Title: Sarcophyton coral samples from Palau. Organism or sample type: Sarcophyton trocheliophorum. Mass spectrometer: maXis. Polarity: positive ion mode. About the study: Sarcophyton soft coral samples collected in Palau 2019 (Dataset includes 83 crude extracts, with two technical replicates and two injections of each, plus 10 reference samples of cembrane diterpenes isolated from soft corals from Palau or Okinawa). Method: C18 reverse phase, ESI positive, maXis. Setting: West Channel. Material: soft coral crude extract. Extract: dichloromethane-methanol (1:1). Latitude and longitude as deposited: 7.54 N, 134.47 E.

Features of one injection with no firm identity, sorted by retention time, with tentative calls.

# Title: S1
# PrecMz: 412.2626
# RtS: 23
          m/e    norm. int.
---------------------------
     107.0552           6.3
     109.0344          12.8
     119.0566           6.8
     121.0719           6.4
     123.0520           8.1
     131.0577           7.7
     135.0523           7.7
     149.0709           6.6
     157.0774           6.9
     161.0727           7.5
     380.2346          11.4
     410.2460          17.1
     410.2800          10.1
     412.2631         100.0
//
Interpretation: Neutral losses: CH4O to 380.2346. No formula scored well. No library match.

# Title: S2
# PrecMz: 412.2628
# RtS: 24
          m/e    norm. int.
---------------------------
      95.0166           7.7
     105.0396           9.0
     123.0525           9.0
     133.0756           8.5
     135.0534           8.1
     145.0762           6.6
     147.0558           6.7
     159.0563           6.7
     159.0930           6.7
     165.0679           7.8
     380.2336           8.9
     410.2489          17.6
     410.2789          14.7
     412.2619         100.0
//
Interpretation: No formula scored well. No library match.

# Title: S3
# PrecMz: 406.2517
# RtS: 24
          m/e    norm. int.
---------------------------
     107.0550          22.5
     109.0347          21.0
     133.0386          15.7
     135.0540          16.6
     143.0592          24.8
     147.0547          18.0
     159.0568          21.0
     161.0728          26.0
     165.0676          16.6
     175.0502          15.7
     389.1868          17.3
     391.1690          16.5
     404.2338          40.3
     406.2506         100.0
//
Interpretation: No formula scored well. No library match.

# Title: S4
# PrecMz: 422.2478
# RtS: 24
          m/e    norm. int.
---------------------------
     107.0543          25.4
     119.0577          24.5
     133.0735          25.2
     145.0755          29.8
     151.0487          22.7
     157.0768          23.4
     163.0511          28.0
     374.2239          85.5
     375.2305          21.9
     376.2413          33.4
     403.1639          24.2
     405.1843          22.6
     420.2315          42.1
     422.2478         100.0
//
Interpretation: Neutral losses: CH2O2 to 376.2413. No formula scored well. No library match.

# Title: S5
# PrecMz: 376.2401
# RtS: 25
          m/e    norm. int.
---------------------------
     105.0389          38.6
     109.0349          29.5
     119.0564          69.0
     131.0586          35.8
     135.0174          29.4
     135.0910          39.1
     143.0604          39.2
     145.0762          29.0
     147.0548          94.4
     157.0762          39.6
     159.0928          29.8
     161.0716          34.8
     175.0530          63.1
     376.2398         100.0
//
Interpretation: No formula scored well. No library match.

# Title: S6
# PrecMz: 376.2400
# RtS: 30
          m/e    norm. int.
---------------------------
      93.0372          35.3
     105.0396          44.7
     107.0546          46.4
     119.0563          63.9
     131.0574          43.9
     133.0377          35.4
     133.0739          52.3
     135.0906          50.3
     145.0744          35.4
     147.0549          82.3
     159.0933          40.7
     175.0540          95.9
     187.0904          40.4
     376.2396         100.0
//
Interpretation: No formula scored well. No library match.

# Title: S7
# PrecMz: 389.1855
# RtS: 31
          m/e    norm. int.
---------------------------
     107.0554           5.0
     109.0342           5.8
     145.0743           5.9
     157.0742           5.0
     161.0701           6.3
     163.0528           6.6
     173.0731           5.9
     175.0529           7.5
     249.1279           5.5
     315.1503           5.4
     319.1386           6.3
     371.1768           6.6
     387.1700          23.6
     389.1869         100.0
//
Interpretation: Best ion formula, uncertain: C24H25N2O3+. May be an in-source fragment.

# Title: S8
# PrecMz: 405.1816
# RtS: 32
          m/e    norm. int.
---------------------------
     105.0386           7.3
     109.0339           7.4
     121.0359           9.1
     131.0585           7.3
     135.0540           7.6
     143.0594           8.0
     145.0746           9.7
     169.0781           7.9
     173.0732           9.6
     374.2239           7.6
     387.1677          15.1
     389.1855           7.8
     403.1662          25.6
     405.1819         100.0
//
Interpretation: Best ion formula, uncertain: C24H25N2O4+. This scan alone may not settle the call.

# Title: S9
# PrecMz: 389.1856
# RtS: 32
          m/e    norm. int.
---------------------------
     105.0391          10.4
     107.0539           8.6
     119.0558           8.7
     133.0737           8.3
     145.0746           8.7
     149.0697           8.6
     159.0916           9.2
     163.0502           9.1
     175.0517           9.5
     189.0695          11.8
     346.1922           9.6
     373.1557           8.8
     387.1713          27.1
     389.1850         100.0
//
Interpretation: Best ion formula, uncertain: C24H25N2O3+. May be an in-source fragment.

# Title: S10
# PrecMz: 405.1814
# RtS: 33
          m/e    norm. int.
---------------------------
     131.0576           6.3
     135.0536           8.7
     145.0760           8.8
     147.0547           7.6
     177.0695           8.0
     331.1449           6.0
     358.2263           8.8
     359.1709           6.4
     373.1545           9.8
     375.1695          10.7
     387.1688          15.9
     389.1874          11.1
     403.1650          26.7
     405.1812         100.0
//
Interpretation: Ion C24H25N2O4+, likely [M+H]+ of C24H24N2O4; structure open.

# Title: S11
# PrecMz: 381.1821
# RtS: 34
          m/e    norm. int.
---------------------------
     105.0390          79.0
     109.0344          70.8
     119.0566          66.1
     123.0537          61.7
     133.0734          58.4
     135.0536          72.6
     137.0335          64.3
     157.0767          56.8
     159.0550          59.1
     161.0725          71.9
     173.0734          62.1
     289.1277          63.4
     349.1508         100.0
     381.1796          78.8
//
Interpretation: Best ion formula, uncertain: C22H25N2O4+.

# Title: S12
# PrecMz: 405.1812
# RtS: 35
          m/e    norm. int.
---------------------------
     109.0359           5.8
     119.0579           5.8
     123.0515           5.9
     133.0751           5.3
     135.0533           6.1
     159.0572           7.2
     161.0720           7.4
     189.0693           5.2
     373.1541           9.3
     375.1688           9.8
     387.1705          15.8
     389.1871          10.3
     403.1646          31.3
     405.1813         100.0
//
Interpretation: Best ion formula, uncertain: C24H25N2O4+. This scan alone may not settle the call.

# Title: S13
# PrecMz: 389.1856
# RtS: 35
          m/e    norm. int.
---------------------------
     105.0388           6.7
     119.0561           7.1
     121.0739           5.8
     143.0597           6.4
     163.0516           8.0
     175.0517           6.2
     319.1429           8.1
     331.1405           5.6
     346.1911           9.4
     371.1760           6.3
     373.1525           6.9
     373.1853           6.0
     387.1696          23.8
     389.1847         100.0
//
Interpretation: Best ion formula, uncertain: C24H25N2O3+. May be an in-source fragment.

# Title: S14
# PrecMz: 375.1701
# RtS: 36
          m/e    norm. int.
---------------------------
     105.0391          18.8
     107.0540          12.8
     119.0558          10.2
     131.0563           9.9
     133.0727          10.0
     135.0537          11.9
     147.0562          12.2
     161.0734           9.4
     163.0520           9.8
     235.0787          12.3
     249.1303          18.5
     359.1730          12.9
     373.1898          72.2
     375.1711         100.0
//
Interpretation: Best ion formula, uncertain: C23H23N2O3+. May be an in-source fragment.

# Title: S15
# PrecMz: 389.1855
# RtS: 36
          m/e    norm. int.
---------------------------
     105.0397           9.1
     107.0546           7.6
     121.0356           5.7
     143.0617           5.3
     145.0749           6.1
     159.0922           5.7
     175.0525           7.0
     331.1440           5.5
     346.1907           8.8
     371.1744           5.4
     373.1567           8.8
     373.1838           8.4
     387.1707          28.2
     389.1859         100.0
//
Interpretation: Neutral losses: H2O to 371.1744. No formula scored well. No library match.
